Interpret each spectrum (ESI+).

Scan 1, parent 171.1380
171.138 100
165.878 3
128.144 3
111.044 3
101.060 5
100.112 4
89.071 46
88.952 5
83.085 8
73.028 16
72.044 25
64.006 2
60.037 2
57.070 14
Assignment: Likely formula C10H18O2 ([M+H]+, ion C10H19O2+). Retention time: 752 s.

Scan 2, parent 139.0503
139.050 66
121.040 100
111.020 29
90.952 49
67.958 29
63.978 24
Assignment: Likely formula C6H6N2O2 ([M+H]+, ion C6H7N2O2+). Retention time: 760 s.

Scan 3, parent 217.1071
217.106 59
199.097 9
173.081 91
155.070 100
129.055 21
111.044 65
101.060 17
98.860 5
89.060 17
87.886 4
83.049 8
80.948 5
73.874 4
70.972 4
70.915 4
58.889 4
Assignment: Tentatively Lactone G (AA-DEG), O=C1CCCCC(=O)OCCOCCO1 or a related isomer (C10H16O5, [M+H]+). (p = 0.61). Retention time: 761 s.
Possible structures for C10H16O5 [M+H]+ (probability): Lactone G (AA-DEG), O=C1CCCCC(=O)OCCOCCO1 (33%); not listed (67%)

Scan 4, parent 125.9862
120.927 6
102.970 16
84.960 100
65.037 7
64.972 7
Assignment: Likely inorganic or metal-containing ion. (p = 0.65). Retention time: 764 s.

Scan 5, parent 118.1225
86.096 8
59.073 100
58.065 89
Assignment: Likely formula C6H15NO ([M+H]+, ion C6H16NO+). (p = 0.79). Retention time: 765 s.
Possible structures for C6H16NO [M]+ (probability): 2-methylcholine, CC(O)C[N+](C)(C)C (12%); 3-hydroxypropyl(trimethyl)azanium, C[N+](C)(C)CCCO (4%); not listed (84%)

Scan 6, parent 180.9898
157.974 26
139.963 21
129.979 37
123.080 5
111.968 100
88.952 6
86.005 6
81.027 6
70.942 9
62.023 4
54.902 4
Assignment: Likely inorganic or metal-containing ion. (p = 0.80). Retention time: 766 s.

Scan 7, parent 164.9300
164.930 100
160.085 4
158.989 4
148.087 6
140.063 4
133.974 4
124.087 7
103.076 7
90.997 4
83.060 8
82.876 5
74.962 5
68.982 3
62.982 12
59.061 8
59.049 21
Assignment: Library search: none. No confident formula. Retention time: 767 s.

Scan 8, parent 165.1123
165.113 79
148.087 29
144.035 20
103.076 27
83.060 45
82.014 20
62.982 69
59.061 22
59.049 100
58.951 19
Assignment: Tentatively Triethylene glycol monomethyl ether, COCCOCCOCCO or a related isomer (C7H16O4, [M+H]+). Retention time: 769 s.

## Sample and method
Organism or sample type: Komagataella phaffii
Mass spectrometer: Q Exactive HF
Preparation in this study: HILIC separation on ACQUITY UPLC BEH Amide column (2.1 x 150 mm, 1.7 um), 10 mM ammonium formate with 0.125% formic acid, water/acetonitrile gradient; Q Exactive HF data-dependent MS/MS, positive mode.
Study design: Untargeted HILIC LC-MS/MS metabolomics of the yeast Komagataella phaffii, acquired in positive ion mode on a Q Exactive HF. The dataset holds a single run and supports no comparison between groups.
Method: HILIC BEH Amide, positive mode, Q Exactive HF, ddMS2
Data set: Komagataella phaffii metabolites BEH Amide 10mM HCOONH4 17min
